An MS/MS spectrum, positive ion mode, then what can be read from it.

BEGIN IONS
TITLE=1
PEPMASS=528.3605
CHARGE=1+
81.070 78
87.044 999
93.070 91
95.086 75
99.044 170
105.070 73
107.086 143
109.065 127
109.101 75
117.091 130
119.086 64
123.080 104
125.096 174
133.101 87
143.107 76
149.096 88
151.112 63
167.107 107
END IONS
By mass alone: 151.112 C10H15O+, 149.096 C10H13O+, 143.107 C8H15O2+, 133.101 C10H13+, 125.096 C8H13O+, 123.080 C8H11O+, 119.086 C9H11+, 117.091 C6H13O2+, 109.101 C8H13+, 109.065 C7H9O+, 107.086 C8H11+, 105.070 C8H9+, 99.044 C5H7O2+, 95.086 C7H11+, 93.070 C7H9+, 87.044 C4H7O2+, 81.070 C6H9+. Ranked ion formulas (unconfirmed): C32H51NO3P+ (96% of fragment height). Observed at 298 s.

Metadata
Organism listed for the study: Homo sapiens
Acquired on: Q Exactive
Extract: ethanol
Setting: house
Material: surface swab
Data set: Homechem LCMS data
Keywords: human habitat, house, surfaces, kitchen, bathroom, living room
